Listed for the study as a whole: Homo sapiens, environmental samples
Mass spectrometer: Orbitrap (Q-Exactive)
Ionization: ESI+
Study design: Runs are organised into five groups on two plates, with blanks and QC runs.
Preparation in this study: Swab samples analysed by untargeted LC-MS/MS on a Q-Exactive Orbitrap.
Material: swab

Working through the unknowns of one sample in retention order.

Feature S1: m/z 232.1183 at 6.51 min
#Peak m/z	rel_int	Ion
83.0610	468	C4H7N2+
95.0620	134
97.0774	156
98.0728	112
107.0609	180	C6H7N2+
108.0571	114	C7H8O+•
109.0763	220	C6H9N2+
110.0716	343	C5H8N3+
111.0806	129	C7H11O+
111.0933	175
112.0872	261	C5H10N3+
122.0716	246	C6H8N3+
124.0886	207
136.0888	230
137.0840	115	C8H11NO+•
148.0890	408
149.0840	254	C9H11NO+•
150.0661	999	C7H8N3O+
150.1046	244
151.0977	273	C7H11N4+
163.0999	152
175.1002	171
188.0957	120
189.1162	143
190.1089	425	C9H12N5+
191.1324	136
192.1268	174
216.1274	154
Result: Ion formula probably C11H14N5O+. Another ion of the same compound would help confirm this.

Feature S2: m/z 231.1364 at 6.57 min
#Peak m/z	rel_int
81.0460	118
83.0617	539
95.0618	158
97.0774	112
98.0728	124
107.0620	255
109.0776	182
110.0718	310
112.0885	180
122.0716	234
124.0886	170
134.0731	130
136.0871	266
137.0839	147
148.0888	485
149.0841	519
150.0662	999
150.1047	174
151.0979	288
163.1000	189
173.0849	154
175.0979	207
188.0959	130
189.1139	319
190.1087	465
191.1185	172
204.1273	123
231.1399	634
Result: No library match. Formula: undetermined. By mass alone: 151.0979 C7H11N4+, 136.0871 C7H10N3+, 122.0716 C6H8N3+.

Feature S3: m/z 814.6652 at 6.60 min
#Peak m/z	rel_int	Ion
81.0716	55
85.0770	71
85.1017	999	C6H13+
86.1058	59
87.0452	99	C4H7O2+
88.0945	57
97.1026	65
99.0818	77
99.1179	65	C7H15+
101.0973	96
115.0768	231
117.0913	938	C6H13O2+
133.0875	51
141.1653	211
175.1353	257	C12H17N+•
208.1599	53
233.0683	55
233.1769	57
264.9529	69
309.2841	56
425.3197	55	C32H41+
427.1605	51
Result: Ion formula probably C43H92NO12+. A better scan would help confirm this.

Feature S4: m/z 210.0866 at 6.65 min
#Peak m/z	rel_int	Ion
83.0618	40
86.0607	50	C4H8NO+
97.0765	48	C5H9N2+
98.0727	46
99.0455	46
105.0337	48	C7H5O+
109.0766	49	C6H9N2+
110.0716	87	C5H8N3+
111.0920	53	C6H11N2+
112.0872	52	C5H10N3+
122.0716	63	C6H8N3+
124.0871	100	C6H10N3+
149.0596	73
150.0662	264	C7H8N3O+
151.0996	40
152.1202	42
163.0999	45
165.1157	65
168.0767	999	C7H10N3O2+
169.0809	96
Result: Ion formula probably C9H12N3O3+.

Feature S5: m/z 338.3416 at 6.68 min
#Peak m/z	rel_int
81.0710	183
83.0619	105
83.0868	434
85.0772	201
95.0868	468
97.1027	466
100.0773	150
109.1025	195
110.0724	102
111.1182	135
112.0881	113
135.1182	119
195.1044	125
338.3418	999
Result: The ion is C22H44NO+.

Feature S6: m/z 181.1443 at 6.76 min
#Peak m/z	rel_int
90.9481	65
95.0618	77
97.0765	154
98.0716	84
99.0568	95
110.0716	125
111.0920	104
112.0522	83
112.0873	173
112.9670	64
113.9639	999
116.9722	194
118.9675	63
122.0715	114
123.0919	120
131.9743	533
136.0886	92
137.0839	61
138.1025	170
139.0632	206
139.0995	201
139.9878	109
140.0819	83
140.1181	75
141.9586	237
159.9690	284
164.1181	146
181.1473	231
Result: Ion formula probably C9H17N4+. This spectrum alone may not be enough to confirm it. Some main peaks are unassigned, so the spectrum may be mixed.

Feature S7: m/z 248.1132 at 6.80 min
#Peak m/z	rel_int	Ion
95.0617	92
97.0775	99
109.0774	110
110.0719	159	C5H8N3+
111.0923	53	C6H11N2+
112.0873	144	C5H10N3+
120.0572	84
122.0730	83
124.0870	401	C6H10N3+
125.0722	78
136.0886	82
137.0840	563	C8H11NO+•
138.1042	105
148.0890	80
161.0822	999	C8H9N4+
162.0877	128
163.0999	116
165.0770	179	C7H9N4O+
165.1154	66
179.0927	896	C8H11N4O+
180.0983	83
189.1158	44
202.1093	133	C10H12N5+
204.1265	44
206.1437	84
207.0910	152
207.1276	90
220.1192	289	C10H14N5O+
Result: Ion formula probably C11H14N5O2+.

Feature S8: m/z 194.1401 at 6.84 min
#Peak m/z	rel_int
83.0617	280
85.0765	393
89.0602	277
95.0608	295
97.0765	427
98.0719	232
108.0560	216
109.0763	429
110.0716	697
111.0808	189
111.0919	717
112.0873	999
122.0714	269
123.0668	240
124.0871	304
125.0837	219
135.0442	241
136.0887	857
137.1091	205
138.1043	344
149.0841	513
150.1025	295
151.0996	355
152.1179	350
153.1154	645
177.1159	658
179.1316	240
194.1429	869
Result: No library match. Formula: undetermined. By mass alone: 152.1179 C8H14N3+, 150.1025 C8H12N3+, 124.0871 C6H10N3+, 122.0714 C6H8N3+, 112.0873 C5H10N3+, 111.0919 C6H11N2+, 110.0716 C5H8N3+, 109.0763 C6H9N2+, 97.0765 C5H9N2+, 95.0608 C5H7N2+, 89.0602 C4H9O2+, 85.0765 C4H9N2+.

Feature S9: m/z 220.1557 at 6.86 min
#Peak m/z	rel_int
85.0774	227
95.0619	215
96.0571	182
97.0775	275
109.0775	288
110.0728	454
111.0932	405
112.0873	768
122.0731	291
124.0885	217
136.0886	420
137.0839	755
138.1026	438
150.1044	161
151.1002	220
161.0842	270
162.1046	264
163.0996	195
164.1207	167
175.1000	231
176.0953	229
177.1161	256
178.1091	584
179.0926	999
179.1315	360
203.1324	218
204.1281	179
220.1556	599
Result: The ion is C11H18N5+. Another ion of the same compound would help confirm this. Some main peaks are unassigned, so the spectrum may be mixed.

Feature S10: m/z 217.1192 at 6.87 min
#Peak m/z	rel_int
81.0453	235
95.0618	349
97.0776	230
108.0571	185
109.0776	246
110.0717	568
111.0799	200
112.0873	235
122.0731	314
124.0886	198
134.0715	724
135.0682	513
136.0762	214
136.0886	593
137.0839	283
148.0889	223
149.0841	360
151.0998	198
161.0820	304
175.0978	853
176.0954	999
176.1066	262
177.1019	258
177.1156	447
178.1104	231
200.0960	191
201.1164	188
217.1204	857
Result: Ion formula probably C10H13N6+. A better scan would help confirm this. Some main peaks are unassigned, so the spectrum may be mixed.

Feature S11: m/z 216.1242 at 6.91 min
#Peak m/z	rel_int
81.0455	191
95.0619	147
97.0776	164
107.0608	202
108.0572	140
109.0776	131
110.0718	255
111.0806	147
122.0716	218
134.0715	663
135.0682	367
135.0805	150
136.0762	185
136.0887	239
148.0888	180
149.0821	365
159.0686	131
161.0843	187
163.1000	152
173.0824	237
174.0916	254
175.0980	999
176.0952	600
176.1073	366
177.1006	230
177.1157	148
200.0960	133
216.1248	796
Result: The ion is C11H14N5+. A better scan would help confirm this.

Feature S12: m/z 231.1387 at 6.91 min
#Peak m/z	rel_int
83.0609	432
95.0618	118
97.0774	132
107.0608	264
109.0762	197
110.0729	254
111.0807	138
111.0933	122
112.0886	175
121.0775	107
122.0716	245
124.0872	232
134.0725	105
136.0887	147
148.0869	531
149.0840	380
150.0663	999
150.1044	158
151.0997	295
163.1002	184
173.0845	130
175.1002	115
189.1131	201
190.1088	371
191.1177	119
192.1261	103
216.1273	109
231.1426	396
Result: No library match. Formula: undetermined. By mass alone: 124.0872 C6H10N3+, 111.0807 C7H11O+, 109.0762 C6H9N2+, 83.0609 C4H7N2+.

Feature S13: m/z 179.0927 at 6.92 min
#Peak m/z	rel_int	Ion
81.0453	61	C4H5N2+
83.0609	41	C4H7N2+
95.0608	224	C5H7N2+
96.0559	77	C4H6N3+
97.0764	120	C5H9N2+
98.0717	42	C4H8N3+
109.0763	54	C6H9N2+
110.0716	162	C5H8N3+
111.0918	80	C6H11N2+
112.0873	112	C5H10N3+
116.9722	113
120.0558	51	C6H6N3+
121.0762	46	C7H9N2+
122.0714	103	C6H8N3+
123.0917	43
136.0869	158	C7H10N3+
137.0821	999	C6H9N4+
137.1055	50
138.0660	50	C6H8N3O+
138.0863	71
138.1024	181
139.0615	78	C5H7N4O+
139.0976	107
139.9877	50
161.0820	76	C8H9N4+
162.1024	79
163.0973	52
179.0928	209	precursor
Result: C8H11N4O+; most likely C8H10N4O as [M+H]+. No structure assigned.

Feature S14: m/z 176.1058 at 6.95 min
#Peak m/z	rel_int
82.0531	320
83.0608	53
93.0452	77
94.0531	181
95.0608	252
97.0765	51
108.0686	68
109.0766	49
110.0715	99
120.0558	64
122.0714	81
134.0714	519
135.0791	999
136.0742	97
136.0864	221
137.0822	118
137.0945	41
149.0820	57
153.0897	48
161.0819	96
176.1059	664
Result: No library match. Formula: undetermined. By mass alone: 137.0822 C6H9N4+, 136.0864 C7H10N3+, 134.0714 C7H8N3+, 122.0714 C6H8N3+, 120.0558 C6H6N3+, 110.0715 C5H8N3+.

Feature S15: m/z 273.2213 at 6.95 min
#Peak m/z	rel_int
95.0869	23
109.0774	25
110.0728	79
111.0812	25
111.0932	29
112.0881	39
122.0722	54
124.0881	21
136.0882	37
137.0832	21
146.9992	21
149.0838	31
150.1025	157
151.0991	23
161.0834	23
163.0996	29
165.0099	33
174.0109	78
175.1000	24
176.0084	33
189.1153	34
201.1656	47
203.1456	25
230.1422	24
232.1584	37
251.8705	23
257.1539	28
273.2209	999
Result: Ion formula probably C19H29O+. A better scan would help confirm this.

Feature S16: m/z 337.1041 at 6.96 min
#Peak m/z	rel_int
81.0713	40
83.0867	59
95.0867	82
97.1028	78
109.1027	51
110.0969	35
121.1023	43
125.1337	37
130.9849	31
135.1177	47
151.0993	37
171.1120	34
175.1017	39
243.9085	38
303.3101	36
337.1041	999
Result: Ion formula probably C18H18NaO5+.

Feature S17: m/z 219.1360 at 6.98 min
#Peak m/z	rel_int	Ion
83.0609	248	C4H7N2+
95.0618	359
97.0765	290	C5H9N2+
109.0775	329
110.0717	844	C5H8N3+
111.0920	360	C6H11N2+
112.0872	773	C5H10N3+
122.0714	249	C6H8N3+
123.0933	162
124.0870	261	C6H10N3+
134.0730	207
136.0869	772	C7H10N3+
137.0821	986	C6H9N4+
138.1043	319
149.0840	196
150.1043	206
151.0975	248	C7H11N4+
161.0819	400	C8H9N4+
162.1026	241	C9H12N3+
163.0997	161
175.1002	188
177.1135	719
178.1087	808	C8H12N5+
179.0923	999
179.1316	231
202.1120	298
203.1314	186
219.1362	759	precursor
Result: The ion is C10H15N6+.

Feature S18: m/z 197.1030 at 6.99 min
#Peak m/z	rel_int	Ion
83.0618	200
85.0768	231	C4H9N2+
96.0571	144
97.0765	225	C5H9N2+
98.0728	152
100.0772	178
109.0776	135
110.0729	999
111.0919	306	C6H11N2+
112.0873	496	C5H10N3+
113.0828	302	C4H9N4+
113.1083	96	C6H13N2+
117.0335	141
124.0881	70
126.0679	119
137.0822	486	C6H9N4+
138.1043	259
151.0408	119
151.0999	889
153.1155	220
155.0578	81
155.0708	157
155.0926	410	C6H11N4O+
158.0608	198
171.0676	70
179.0927	779	C8H11N4O+
179.1321	142
197.1063	268
Result: C8H13N4O2+; most likely C8H12N4O2 as [M+H]+. No structure assigned.
Ranked candidates for C8H12N4O2 [M+H]+: 0.09 2-acetamido-3-(1H-imidazol-5-yl)propanamide, CC(=O)NC(Cc1cnc[nH]1)C(N)=O; 0.06 N-acetyl-2-amino-3-(1H-imidazol-5-yl)propanamide, CC(=O)NC(=O)C(N)Cc1cnc[nH]1; 0.03 CC(=N)NC(Cc1cnc[nH]1)C(=O)O (in silico); 0.82 not listed

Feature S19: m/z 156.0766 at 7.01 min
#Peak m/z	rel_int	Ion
85.0765	52	C4H9N2+
87.0558	100	C3H7N2O+
97.0765	148	C5H9N2+
98.0969	75
110.0716	999	C5H8N3+
111.0761	54
111.0920	103
112.0874	84	C5H10N3+
113.1077	43
114.0664	49	C4H8N3O+
114.1029	121
138.1026	68
139.1229	56
140.1199	53
Result: [M+H]+ of C6H9N3O2; best candidate, uncertain: histidine, NC(Cc1c[nH]cn1)C(=O)O.
Ranked candidates for C6H9N3O2 [M+H]+: 0.54 histidine, NC(Cc1c[nH]cn1)C(=O)O; 0.46 not listed
